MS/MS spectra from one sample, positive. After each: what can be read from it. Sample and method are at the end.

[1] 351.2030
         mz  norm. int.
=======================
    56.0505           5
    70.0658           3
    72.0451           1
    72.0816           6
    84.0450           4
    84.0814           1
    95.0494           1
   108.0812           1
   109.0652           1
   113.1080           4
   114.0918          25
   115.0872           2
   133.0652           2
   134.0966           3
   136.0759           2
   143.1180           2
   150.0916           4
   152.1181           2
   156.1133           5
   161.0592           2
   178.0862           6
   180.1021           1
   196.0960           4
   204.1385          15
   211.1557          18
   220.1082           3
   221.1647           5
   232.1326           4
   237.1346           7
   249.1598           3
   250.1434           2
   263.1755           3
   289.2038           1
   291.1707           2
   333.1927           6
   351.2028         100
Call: C17H27N4O4+; most likely C17H26N4O4 as [M+H]+. No structure assigned. (p = 0.83). Energy setting: 27.5.
Peaks: 56.0505: C3H6N+ | 70.0658: C4H8N+ | 72.0451: C3H6NO+ | 72.0816: C4H10N+ | 84.0450: C4H6NO+ | 84.0814: C5H10N+ | 108.0812: C7H10N+ | 109.0652: C7H9O+ | 113.1080: C6H13N2+ | 114.0918: C6H12NO+ | 115.0872: C5H11N2O+ | 133.0652: C9H9O+ | 134.0966: C9H12N+ | 136.0759: C8H10NO+ | 143.1180: C7H15N2O+ | 150.0916: C9H12NO+ | 152.1181: C8H14N3+ | 156.1133: C7H14N3O+ | 161.0592: C10H9O2+ | 178.0862: C10H12NO2+ | 180.1021: C10H14NO2+ | 196.0960: C8H12N4O2+• | 204.1385: C13H18NO+ | 211.1557: C10H19N4O+ | 220.1082: C11H14N3O2+ | 221.1647: C13H21N2O+ | 232.1326: C12H16N4O+• | 237.1346: C11H17N4O2+ | 249.1598: C14H21N2O2+ | 250.1434: C14H20NO3+ | 263.1755: C15H23N2O2+ loss of C2H4N2O2 | 289.2038: C16H25N4O+ loss of CH2O3 | 291.1707: C16H23N2O3+ loss of CH4N2O | 333.1927: C17H25N4O3+ loss of H2O | 351.2028: C17H27N4O4+ (precursor)

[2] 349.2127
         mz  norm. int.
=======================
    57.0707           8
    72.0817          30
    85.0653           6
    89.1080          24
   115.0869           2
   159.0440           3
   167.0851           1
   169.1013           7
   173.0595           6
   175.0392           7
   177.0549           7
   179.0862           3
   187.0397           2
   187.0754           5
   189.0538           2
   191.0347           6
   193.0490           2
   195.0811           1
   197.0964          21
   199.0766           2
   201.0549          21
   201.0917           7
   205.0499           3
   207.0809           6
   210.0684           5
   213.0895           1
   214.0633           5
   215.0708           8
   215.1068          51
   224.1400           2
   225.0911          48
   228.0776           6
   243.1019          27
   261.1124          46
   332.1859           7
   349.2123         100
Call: C19H29N2O4+; most likely C19H28N2O4 as [M+H]+. No structure assigned. (p = 0.83). Energy setting: 27.5.
Peaks: 57.0707: C4H9+ | 72.0817: C4H10N+ | 85.0653: C5H9O+ | 89.1080: C4H13N2+ | 115.0869: C5H11N2O+ | 159.0440: C10H7O2+ | 169.1013: C13H13+ | 173.0595: C11H9O2+ | 175.0392: C10H7O3+ | 177.0549: C10H9O3+ | 179.0862: C14H11+ | 187.0754: C12H11O2+ | 191.0347: C10H7O4+ | 201.0917: C13H13O2+ | 205.0499: C11H9O4+ | 215.1068: C14H15O2+ | 261.1124: C15H17O4+ loss of C4H12N2 | 332.1859: C19H26NO4+ loss of NH3 | 349.2123: C19H29N2O4+ (precursor)

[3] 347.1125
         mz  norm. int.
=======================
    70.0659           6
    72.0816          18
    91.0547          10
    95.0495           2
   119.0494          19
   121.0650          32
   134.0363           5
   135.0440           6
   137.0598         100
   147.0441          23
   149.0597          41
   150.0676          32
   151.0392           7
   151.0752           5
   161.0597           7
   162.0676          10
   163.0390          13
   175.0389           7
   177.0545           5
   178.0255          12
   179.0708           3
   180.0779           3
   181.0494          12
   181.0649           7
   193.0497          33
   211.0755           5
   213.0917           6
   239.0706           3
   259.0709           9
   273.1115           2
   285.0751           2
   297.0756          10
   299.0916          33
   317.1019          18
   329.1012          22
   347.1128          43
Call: Ion formula C18H19O7+; adduct and structure open. (p = 1.00). Energy setting: 27.5.
Peaks: 91.0547: C7H7+ | 119.0494: C8H7O+ | 121.0650: C8H9O+ | 135.0440: C8H7O2+ | 137.0598: C8H9O2+ | 147.0441: C9H7O2+ | 149.0597: C9H9O2+ | 150.0676: C9H10O2+• | 151.0392: C8H7O3+ | 151.0752: C9H11O2+ | 161.0597: C10H9O2+ | 162.0676: C10H10O2+• | 163.0390: C9H7O3+ | 175.0389: C10H7O3+ | 177.0545: C10H9O3+ | 178.0255: C9H6O4+• | 181.0494: C9H9O4+ | 181.0649: C13H9O+ | 193.0497: C10H9O4+ | 211.0755: C14H11O2+ | 213.0917: C14H13O2+ | 297.0756: C17H13O5+ loss of CH6O2 | 299.0916: C17H15O5+ loss of CH4O2 | 317.1019: C17H17O6+ loss of CH2O | 347.1128: C18H19O7+ (precursor)
Candidates, with the chance of each: guaiacylglycerol-beta-vanillic acid ether, COc1cc(C(O)C(CO)Oc2ccc(C(=O)O)cc2OC)ccc1O as [M+H-H2O]+: 0.27 | COc1cc(C2Oc3cc(C=O)cc(OC)c3OC2CO)ccc1O as [M+H]+: 0.05 | COc1cc(C2Oc3c(OC)cc(C(=O)O)cc3C2CO)ccc1O as [M+H]+: 0.05 | other: 0.63

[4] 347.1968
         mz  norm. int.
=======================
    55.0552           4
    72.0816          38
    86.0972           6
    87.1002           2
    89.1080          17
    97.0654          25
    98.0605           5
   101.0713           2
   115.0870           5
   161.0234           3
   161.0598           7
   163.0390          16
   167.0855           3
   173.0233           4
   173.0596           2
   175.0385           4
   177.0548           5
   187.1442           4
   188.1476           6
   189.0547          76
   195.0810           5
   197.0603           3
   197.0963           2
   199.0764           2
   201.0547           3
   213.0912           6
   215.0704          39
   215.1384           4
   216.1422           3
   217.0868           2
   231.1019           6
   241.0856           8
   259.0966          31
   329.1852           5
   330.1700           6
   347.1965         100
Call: C19H27N2O4+; most likely C19H26N2O4 as [M+H]+. No structure assigned. (p = 0.83). Energy setting: 27.5.
Peaks: 55.0552: C4H7+ | 72.0816: C4H10N+ | 86.0972: C5H12N+ | 89.1080: C4H13N2+ | 97.0654: C6H9O+ | 98.0605: C5H8NO+ | 115.0870: C5H11N2O+ | 161.0598: C10H9O2+ | 163.0390: C9H7O3+ | 175.0385: C10H7O3+ | 177.0548: C10H9O3+ | 187.1442: C9H19N2O2+ | 189.0547: C11H9O3+ | 213.0912: C14H13O2+ | 215.0704: C13H11O3+ | 231.1019: C14H15O3+ | 259.0966: C15H15O4+ loss of C4H12N2 | 330.1700: C19H24NO4+ loss of NH3 | 347.1965: C19H27N2O4+ (precursor)

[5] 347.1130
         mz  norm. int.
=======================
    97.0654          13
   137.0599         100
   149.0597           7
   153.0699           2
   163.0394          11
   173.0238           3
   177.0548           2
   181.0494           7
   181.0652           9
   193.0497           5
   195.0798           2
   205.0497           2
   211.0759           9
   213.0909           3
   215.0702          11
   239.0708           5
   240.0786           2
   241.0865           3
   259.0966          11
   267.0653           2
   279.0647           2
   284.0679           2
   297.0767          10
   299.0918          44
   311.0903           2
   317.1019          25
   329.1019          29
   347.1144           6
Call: Tentatively COc1cc(C2Oc3c(OC)cc(C(=O)O)cc3C2CO)ccc1O (C18H18O7, [M+H]+). (p = 0.52). Energy setting: 27.5.
Peaks: 97.0654: C6H9O+ | 137.0599: C8H9O2+ | 149.0597: C9H9O2+ | 163.0394: C9H7O3+ | 181.0494: C9H9O4+ | 181.0652: C13H9O+ | 193.0497: C10H9O4+ | 211.0759: C14H11O2+ | 215.0702: C13H11O3+ | 239.0708: C15H11O3+ | 259.0966: C15H15O4+ loss of C3H4O3 | 297.0767: C17H13O5+ loss of CH6O2 | 299.0918: C17H15O5+ loss of CH4O2 | 317.1019: C17H17O6+ loss of CH2O | 329.1019: C18H17O6+ loss of H2O | 347.1144: C18H19O7+ (precursor)
Candidates for C18H18O7 [M+H]+, with the chance of each: COc1cc(C2Oc3c(OC)cc(C(=O)O)cc3C2CO)ccc1O: 0.52 | other: 0.48

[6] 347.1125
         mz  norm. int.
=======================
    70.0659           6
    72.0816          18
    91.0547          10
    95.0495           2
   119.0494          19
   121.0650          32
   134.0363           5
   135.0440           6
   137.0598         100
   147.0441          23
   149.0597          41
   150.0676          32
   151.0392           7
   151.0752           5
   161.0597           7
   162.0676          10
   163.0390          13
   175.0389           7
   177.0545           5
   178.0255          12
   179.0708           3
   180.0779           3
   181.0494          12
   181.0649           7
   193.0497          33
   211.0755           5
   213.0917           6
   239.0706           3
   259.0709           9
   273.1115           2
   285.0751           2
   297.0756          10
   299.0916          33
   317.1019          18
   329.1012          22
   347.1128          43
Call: Ion formula C18H19O7+; adduct and structure open. (p = 1.00). Energy setting: 27.5.
Peaks: 91.0547: C7H7+ | 119.0494: C8H7O+ | 121.0650: C8H9O+ | 135.0440: C8H7O2+ | 137.0598: C8H9O2+ | 147.0441: C9H7O2+ | 149.0597: C9H9O2+ | 150.0676: C9H10O2+• | 151.0392: C8H7O3+ | 151.0752: C9H11O2+ | 161.0597: C10H9O2+ | 162.0676: C10H10O2+• | 163.0390: C9H7O3+ | 175.0389: C10H7O3+ | 177.0545: C10H9O3+ | 178.0255: C9H6O4+• | 181.0494: C9H9O4+ | 181.0649: C13H9O+ | 193.0497: C10H9O4+ | 211.0755: C14H11O2+ | 213.0917: C14H13O2+ | 297.0756: C17H13O5+ loss of CH6O2 | 299.0916: C17H15O5+ loss of CH4O2 | 317.1019: C17H17O6+ loss of CH2O | 347.1128: C18H19O7+ (precursor)
Candidates, with the chance of each: guaiacylglycerol-beta-vanillic acid ether, COc1cc(C(O)C(CO)Oc2ccc(C(=O)O)cc2OC)ccc1O as [M+H-H2O]+: 0.27 | COc1cc(C2Oc3cc(C=O)cc(OC)c3OC2CO)ccc1O as [M+H]+: 0.05 | COc1cc(C2Oc3c(OC)cc(C(=O)O)cc3C2CO)ccc1O as [M+H]+: 0.05 | other: 0.63

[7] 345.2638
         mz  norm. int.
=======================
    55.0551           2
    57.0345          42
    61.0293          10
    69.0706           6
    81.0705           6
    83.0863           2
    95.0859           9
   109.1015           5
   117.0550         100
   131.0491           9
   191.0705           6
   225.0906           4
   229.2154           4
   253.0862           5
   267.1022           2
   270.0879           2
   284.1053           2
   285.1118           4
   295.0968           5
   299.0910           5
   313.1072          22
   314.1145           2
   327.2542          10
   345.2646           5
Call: By mass alone: 117.0550 C5H9O3+, 95.0859 C7H11+, 81.0705 C6H9+, 69.0706 C5H9+. Energy setting: 27.5.

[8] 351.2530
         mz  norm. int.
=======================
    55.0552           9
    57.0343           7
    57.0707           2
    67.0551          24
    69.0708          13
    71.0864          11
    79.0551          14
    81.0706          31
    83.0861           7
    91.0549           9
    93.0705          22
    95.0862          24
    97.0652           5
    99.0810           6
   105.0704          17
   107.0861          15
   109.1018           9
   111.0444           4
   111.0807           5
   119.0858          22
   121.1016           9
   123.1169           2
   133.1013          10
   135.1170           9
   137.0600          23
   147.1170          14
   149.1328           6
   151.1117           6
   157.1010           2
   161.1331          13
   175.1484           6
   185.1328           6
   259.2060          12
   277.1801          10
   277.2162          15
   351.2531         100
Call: A weak lead: MG 18:3;O, C21H36O5, [M+H-H2O]+. (p = 0.64). Energy setting: 27.5.
Peaks: 55.0552: C4H7+ | 57.0343: C3H5O+ | 57.0707: C4H9+ | 67.0551: C5H7+ | 69.0708: C5H9+ | 71.0864: C5H11+ | 79.0551: C6H7+ | 81.0706: C6H9+ | 83.0861: C6H11+ | 91.0549: C7H7+ | 93.0705: C7H9+ | 95.0862: C7H11+ | 97.0652: C6H9O+ | 99.0810: C6H11O+ | 105.0704: C8H9+ | 107.0861: C8H11+ | 109.1018: C8H13+ | 111.0444: C6H7O2+ | 111.0807: C7H11O+ | 119.0858: C9H11+ | 121.1016: C9H13+ | 123.1169: C9H15+ | 133.1013: C10H13+ | 135.1170: C10H15+ | 137.0600: C8H9O2+ | 147.1170: C11H15+ | 149.1328: C11H17+ | 151.1117: C10H15O+ | 157.1010: C12H13+ | 161.1331: C12H17+ | 175.1484: C13H19+ | 185.1328: C14H17+ | 259.2060: C18H27O+ loss of C3H8O3 | 277.1801: C17H25O3+ loss of C4H10O | 277.2162: C18H29O2+ loss of C3H6O2 | 351.2531: C21H35O4+ (precursor)

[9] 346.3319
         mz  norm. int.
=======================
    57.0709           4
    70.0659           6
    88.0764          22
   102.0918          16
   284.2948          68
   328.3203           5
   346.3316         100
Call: [M+H]+ of C20H43NO3; a weak lead is 2-[2-(2-hydroxyethoxy)ethyl-tetradecylamino]ethanol, CCCCCCCCCCCCCCN(CCO)CCOCCO or something close to it. (p = 0.54). Energy setting: 27.5.
Peaks: 57.0709: C4H9+ | 70.0659: C4H8N+ | 88.0764: C4H10NO+ | 102.0918: C5H12NO+ | 284.2948: C18H38NO+ loss of C2H6O2 | 346.3316: C20H44NO3+ (precursor)
Candidates for C20H43NO3 [M+H]+, with the chance of each: 2-[2-(2-hydroxyethoxy)ethyl-tetradecylamino]ethanol, CCCCCCCCCCCCCCN(CCO)CCOCCO: 0.54 | other: 0.46

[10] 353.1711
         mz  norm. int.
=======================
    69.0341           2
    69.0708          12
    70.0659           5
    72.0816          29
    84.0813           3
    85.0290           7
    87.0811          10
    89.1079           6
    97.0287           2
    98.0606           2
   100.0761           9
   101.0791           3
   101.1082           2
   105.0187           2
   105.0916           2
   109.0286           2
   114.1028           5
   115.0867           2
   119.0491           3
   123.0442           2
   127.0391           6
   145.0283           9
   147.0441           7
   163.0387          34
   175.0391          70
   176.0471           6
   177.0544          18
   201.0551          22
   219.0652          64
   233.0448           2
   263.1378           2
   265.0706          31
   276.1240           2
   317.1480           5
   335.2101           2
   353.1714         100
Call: By mass alone: 127.0391 C6H7O3+, 114.1028 C5H12N3+, 100.0761 C5H10NO+, 89.1079 C4H13N2+, 87.0811 C5H11O+, 85.0290 C4H5O2+. Formula candidates: C17H25N2O6+ (73% of fragment height). Energy setting: 27.5.

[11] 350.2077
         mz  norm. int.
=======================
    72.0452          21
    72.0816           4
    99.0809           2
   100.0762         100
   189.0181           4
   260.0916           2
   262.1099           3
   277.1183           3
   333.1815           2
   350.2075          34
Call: C18H28N3O4+; most likely C18H27N3O4 as [M+H]+. No structure assigned. Class: Cinnamic acids and derivatives. (p = 0.78). Energy setting: 27.5.
Peaks: 72.0452: C3H6NO+ | 72.0816: C4H10N+ | 100.0762: C5H10NO+ | 350.2075: C18H28N3O4+ (precursor)
Candidates for C18H27N3O4 [M+H]+, with the chance of each: CCN(CC)C(=O)Oc1ccc(C=CC(=O)NCCCCN)cc1O (in silico): 0.10 | other: 0.90

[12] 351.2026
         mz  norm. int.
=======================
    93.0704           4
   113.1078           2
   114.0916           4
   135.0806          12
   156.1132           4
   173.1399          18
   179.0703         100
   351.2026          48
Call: Ion formula probably C17H27N4O4+. (p = 0.74). Energy setting: 27.5.
Peaks: 93.0704: C7H9+ | 135.0806: C9H11O+ | 156.1132: C7H14N3O+ | 173.1399: C7H17N4O+ | 179.0703: C10H11O3+ | 351.2026: C17H27N4O4+ (precursor)

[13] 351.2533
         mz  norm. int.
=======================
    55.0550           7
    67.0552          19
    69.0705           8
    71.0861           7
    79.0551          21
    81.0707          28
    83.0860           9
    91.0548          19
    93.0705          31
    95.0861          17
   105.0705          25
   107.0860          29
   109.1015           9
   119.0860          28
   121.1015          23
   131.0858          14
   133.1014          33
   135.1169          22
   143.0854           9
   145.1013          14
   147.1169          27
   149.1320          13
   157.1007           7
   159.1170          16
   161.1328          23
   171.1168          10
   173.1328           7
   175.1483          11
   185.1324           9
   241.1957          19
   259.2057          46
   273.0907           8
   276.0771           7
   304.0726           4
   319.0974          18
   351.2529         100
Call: C21H35O4+; most likely C21H34O4 as [M+H]+. No structure assigned. (p = 0.93). Energy setting: 27.5.
Peaks: 55.0550: C4H7+ | 67.0552: C5H7+ | 69.0705: C5H9+ | 71.0861: C5H11+ | 79.0551: C6H7+ | 81.0707: C6H9+ | 83.0860: C6H11+ | 91.0548: C7H7+ | 93.0705: C7H9+ | 95.0861: C7H11+ | 105.0705: C8H9+ | 107.0860: C8H11+ | 109.1015: C8H13+ | 119.0860: C9H11+ | 121.1015: C9H13+ | 131.0858: C10H11+ | 133.1014: C10H13+ | 135.1169: C10H15+ | 143.0854: C11H11+ | 145.1013: C11H13+ | 147.1169: C11H15+ | 149.1320: C11H17+ | 157.1007: C12H13+ | 159.1170: C12H15+ | 161.1328: C12H17+ | 171.1168: C13H15+ | 173.1328: C13H17+ | 175.1483: C13H19+ | 185.1324: C14H17+ | 241.1957: C18H25+ | 259.2057: C18H27O+ loss of C3H8O3 | 351.2529: C21H35O4+ (precursor)

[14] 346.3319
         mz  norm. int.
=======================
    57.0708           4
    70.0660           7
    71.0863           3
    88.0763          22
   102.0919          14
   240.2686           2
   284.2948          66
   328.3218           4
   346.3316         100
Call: [M+H]+ of C20H43NO3; a weak lead is 2-[2-(2-hydroxyethoxy)ethyl-tetradecylamino]ethanol, CCCCCCCCCCCCCCN(CCO)CCOCCO or something close to it. (p = 0.54). Energy setting: 27.5.
Peaks: 57.0708: C4H9+ | 70.0660: C4H8N+ | 88.0763: C4H10NO+ | 102.0919: C5H12NO+ | 284.2948: C18H38NO+ loss of C2H6O2 | 328.3218: C20H42NO2+ loss of H2O | 346.3316: C20H44NO3+ (precursor)
Candidates for C20H43NO3 [M+H]+, with the chance of each: 2-[2-(2-hydroxyethoxy)ethyl-tetradecylamino]ethanol, CCCCCCCCCCCCCCN(CCO)CCOCCO: 0.54 | other: 0.46

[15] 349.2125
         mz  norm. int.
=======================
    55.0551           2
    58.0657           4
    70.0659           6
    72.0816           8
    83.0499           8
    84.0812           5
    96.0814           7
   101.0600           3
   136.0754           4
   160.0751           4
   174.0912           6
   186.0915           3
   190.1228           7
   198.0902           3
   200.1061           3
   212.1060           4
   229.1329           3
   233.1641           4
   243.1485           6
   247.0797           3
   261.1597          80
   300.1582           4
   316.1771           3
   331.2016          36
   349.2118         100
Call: Losses from the precursor: H2O to 331.2016. Formula candidates: C19H29N2O4+ (58% of fragment height). If right, neutral C19H28N2O4, [M+H]+. If C19H29N2O4+: fragment formulas: 331.2016 C19H27N2O3+, 261.1597 C15H21N2O2+, 190.1228 C12H16NO+, 174.0912 C11H12NO+, 160.0751 C10H10NO+, 136.0754 C8H10NO+, 96.0814 C6H10N+, 84.0812 C5H10N+, 83.0499 C5H7O+, 72.0816 C4H10N+, 70.0659 C4H8N+, 58.0657 C3H8N+. Energy setting: 27.5.

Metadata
Source given for the study: Selaginella moellendorffii
MS platform: Q Exactive
Data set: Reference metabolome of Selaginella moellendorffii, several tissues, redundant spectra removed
